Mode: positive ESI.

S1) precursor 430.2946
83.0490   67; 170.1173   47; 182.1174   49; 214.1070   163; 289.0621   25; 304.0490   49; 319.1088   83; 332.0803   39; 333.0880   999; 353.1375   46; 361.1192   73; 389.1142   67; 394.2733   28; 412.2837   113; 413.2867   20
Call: Tentative composition C26H40NO4+. Much of the strong signal is not assigned to this ion. Eluted at 410 s.

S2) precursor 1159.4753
195.0623   391 (C8H12NaO4+); 196.0658   24; 213.0728   48 (C8H14NaO5+); 281.0987   811 (C12H18NaO6+); 282.1021   73; 299.1092   74 (C12H20NaO7+); 367.1350   548 (C16H24NaO8+); 368.1385   67; 385.1456   69 (C16H26NaO9+); 453.1716   347 (C20H30NaO10+); 454.1750   52; 471.1820   60 (C20H32NaO11+); 539.2086   225; 540.2122   42; 557.2181   60; 625.2440   166; 626.2472   36; 643.2541   58 (C28H44NaO15+); 711.2800   114 (C32H48NaO16+); 712.2833   28; 729.2911   51 (C32H50NaO17+); 797.3163   77 (C36H54NaO18+); 798.3206   22; 815.3273   41 (C36H56NaO19+); 883.3529   51 (C40H60NaO20+); 901.3624   29; 969.3885   36 (C44H66NaO22+); 1159.4747   999 (precursor)
Call: C52H80NaO27+; most likely C52H80O27 as [M+Na]+. No structure assigned. Eluted at 412 s.
Ranked candidates for C52H80O27 [M+Na]+: CC(O)CC(=O)OC(C)CC(=O)OC(C)CC(=O)OC(C)CC(=O)OC(C)CC(=O)OC(C)CC(=O)OC(C)CC(=O)OC(C)CC(=O)OC(C)CC(=O)OC(C)CC(=O)OC(C)CC(=O)OC(C)CC(=O)OC(C)CC(=O)O (in silico), p=18%; none of these, p=82%

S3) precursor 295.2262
67.0543   268 (C5H7+); 69.0699   253 (C5H9+); 71.0855   140 (C5H11+); 79.0542   194 (C6H7+); 81.0334   175 (C5H5O+); 81.0698   339 (C6H9+); 83.0854   145 (C6H11+); 91.0541   122 (C7H7+); 93.0698   331 (C7H9+); 95.0490   250 (C6H7O+); 95.0854   197 (C7H11+); 99.0803   127 (C6H11O+); 105.0697   175 (C8H9+); 107.0854   249 (C8H11+); 109.0646   102 (C7H9O+); 109.1010   146 (C8H13+); 119.0854   114 (C9H11+); 121.1010   143 (C9H13+); 125.0959   111 (C8H13O+); 133.1010   191 (C10H13+); 135.1167   160 (C10H15+); 147.1165   181 (C11H15+); 149.1322   116 (C11H17+); 151.1115   468 (C10H15O+); 161.1322   211 (C12H17+); 179.1428   161 (C12H19O+); 231.2104   117 (C17H27+ loss of CH2O2 + H2O); 277.2157   999 (C18H29O2+ loss of H2O)
Call: A weak lead: FA 18:3;O, C18H30O3, [M+H]+. Eluted at 413 s.

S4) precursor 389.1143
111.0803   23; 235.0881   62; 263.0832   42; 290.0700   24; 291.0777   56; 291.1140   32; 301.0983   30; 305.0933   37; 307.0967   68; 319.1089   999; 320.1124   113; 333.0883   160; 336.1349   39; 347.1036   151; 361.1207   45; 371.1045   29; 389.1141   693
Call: Likely metal adduct ion. Eluted at 414 s.

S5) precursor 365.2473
89.0579   29; 95.0837   20; 97.0630   36; 99.0786   21; 121.0993   21; 155.0853   27 (C12H11+); 157.1010   19; 173.0958   22 (C12H13O+); 181.1009   21 (C14H13+); 183.1167   23 (C14H15+); 193.1009   23 (C15H13+); 195.1173   32 (C15H15+); 199.1115   20; 207.1165   20; 209.1322   21 (C16H17+); 213.1271   21; 223.1480   28 (C17H19+); 224.1556   31; 225.1625   19; 241.1586   21 (C17H21O+); 249.1638   31 (C19H21+); 253.1584   46 (C18H21O+); 267.1740   255 (C19H23O+ loss of C6H10O); 268.1817   521 (C19H24O+•); 269.1854   60; 321.1056   48; 347.1217   68; 365.2467   999 (precursor)
Call: Tentative composition C25H33O2+. Eluted at 415 s.

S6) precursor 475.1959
55.0181   167 (C3H3O+); 55.0545   94 (C4H7+); 69.0335   85 (C4H5O+); 69.0699   84 (C5H9+); 83.0490   100 (C5H7O+); 89.0595   74 (C4H9O2+); 111.0803   395 (C7H11O+); 121.0647   74 (C8H9O+); 191.1062   128 (C12H15O2+); 261.1118   245 (C15H17O4+); 283.0959   179 (C17H15O4+); 291.0779   189; 309.0881   236; 333.0881   501; 339.1220   88 (C20H19O5+); 343.1526   135 (C20H23O5+); 345.1687   999 (C20H25O5+); 346.1724   136; 371.1483   124 (C21H23O6+); 377.1945   85 (C21H29O6+ loss of C4H2O3); 387.1339   95; 387.1798   86 (C22H27O6+ loss of C3H4O3); 399.1417   87 (C22H23O7+ loss of C3H8O2); 403.1740   63 (C22H27O7+ loss of C3H4O2); 405.1906   75 (C22H29O7+ loss of C3H2O2); 431.1230   200; 431.1705   155 (C23H27O8+ loss of C2H4O); 439.1723   109
Call: Tentative composition C25H31O9+. Eluted at 416 s.

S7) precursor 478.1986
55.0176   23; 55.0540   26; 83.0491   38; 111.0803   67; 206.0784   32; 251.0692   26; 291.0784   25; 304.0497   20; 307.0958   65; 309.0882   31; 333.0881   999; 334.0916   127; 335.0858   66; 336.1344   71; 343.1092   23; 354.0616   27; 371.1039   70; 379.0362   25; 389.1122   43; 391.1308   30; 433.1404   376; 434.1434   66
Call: Mass differences fit C2H7N to 433.1404. By mass alone: 111.0803 C7H11O+. Ranked ion formulas (unconfirmed): C24H33NO7P+ (76% of fragment height). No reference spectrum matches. Eluted at 416 s.

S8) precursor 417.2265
55.0545   56 (C4H7+); 83.0490   99 (C5H7O+); 111.0802   94 (C7H11O+); 156.1016   155; 161.1321   101 (C12H17+); 163.1478   79 (C12H19+); 168.1015   122; 182.1172   53; 200.0914   346; 213.1634   51 (C16H21+); 241.0854   339 (C15H13O3+); 285.1479   738 (C18H21O3+); 286.1518   102; 287.1273   125 (C17H19O4+); 302.1506   97; 309.1482   103; 326.2115   64; 341.1737   999 (C21H25O4+ loss of C3H8O2); 342.1769   147; 347.1216   131; 353.1739   174 (C22H25O4+ loss of C2H8O2); 375.1167   256; 380.2575   74; 385.2004   973 (C23H29O5+ loss of CH4O); 386.2040   162; 398.2677   470; 399.2708   201; 417.2313   191 (precursor)
Call: C24H33O6+; most likely C24H32O6 as [M+H]+. No structure assigned. Eluted at 417 s.

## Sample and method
Organism: Alternaria
Mass spectrometer: Q Exactive
Run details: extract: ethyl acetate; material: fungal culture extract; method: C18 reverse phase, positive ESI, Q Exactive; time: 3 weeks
Study: Chemical and Genetic Fungal Diversity
